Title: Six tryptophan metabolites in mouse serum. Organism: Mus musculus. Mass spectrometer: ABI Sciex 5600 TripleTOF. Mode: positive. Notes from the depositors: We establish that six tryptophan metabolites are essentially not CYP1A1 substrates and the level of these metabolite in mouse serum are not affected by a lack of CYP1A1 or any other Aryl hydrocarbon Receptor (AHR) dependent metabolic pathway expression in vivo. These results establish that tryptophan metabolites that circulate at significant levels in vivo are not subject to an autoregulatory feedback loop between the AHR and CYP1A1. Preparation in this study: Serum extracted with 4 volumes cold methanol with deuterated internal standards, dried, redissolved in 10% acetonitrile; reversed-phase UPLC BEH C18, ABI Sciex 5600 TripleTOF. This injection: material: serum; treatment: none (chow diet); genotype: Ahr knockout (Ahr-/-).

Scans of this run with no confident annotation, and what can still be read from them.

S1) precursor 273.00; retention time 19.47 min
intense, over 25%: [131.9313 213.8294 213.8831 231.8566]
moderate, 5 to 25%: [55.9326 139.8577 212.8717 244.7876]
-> Reads as inorganic or metal-containing ion. This scan alone may not settle the call.

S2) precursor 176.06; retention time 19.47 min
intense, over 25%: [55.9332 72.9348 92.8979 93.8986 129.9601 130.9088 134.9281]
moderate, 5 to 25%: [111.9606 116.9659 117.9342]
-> Reads as inorganic or metal-containing ion.

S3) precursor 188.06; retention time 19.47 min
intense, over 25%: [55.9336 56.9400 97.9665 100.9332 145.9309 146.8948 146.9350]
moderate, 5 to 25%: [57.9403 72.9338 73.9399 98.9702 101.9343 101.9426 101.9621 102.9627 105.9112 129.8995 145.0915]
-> Reads as inorganic or metal-containing ion. This scan alone may not settle the call.

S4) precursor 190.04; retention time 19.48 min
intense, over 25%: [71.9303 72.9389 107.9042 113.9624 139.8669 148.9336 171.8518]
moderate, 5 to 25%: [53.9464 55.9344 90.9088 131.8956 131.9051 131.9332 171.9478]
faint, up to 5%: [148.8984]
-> Reads as inorganic or metal-containing ion.

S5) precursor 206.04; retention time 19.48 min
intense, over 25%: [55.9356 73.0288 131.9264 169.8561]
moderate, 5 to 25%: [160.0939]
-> Reads as inorganic or metal-containing ion. This scan alone may not settle the call.

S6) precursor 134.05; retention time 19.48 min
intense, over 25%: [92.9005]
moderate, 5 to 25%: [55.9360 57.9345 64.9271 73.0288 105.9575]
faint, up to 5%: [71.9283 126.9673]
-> Reads as inorganic or metal-containing ion.

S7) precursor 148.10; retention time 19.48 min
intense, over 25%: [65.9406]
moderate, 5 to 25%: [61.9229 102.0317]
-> Reads as inorganic or metal-containing ion. This scan alone may not settle the call.

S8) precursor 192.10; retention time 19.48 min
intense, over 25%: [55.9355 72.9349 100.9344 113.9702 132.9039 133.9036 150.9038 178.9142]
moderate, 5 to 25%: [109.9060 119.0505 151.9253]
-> Reads as inorganic or metal-containing ion.

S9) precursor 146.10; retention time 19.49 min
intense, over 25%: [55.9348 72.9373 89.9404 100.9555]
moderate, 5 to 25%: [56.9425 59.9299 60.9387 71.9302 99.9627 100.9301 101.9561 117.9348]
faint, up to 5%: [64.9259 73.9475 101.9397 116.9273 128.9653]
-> Reads as inorganic or metal-containing ion.

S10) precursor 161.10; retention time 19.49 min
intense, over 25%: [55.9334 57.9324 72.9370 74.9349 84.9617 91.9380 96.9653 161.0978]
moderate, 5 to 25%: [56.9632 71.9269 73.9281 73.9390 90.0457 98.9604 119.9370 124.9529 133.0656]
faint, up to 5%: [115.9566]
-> Reads as inorganic or metal-containing ion.

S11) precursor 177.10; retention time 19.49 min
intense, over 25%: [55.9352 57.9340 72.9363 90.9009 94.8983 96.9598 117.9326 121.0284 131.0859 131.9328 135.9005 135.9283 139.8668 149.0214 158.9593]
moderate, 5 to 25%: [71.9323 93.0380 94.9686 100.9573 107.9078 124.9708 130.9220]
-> Reads as inorganic or metal-containing ion.

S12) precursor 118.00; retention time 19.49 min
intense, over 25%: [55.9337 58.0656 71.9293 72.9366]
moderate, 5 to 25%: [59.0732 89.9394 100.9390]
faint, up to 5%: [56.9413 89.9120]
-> Reads as inorganic or metal-containing ion.

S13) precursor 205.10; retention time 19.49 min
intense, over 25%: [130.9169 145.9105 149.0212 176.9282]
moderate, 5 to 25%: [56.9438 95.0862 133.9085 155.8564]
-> Reads as inorganic or metal-containing ion. This scan alone may not settle the call.

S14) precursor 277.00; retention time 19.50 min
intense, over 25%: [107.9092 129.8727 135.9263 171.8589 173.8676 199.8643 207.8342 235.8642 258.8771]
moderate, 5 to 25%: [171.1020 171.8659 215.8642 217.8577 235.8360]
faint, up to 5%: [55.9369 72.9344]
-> Reads as inorganic or metal-containing ion. This scan alone may not settle the call.

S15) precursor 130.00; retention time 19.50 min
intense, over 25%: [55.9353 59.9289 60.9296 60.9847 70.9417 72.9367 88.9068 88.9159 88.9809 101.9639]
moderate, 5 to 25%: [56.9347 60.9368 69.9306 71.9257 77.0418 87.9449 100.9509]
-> Reads as inorganic or metal-containing ion.
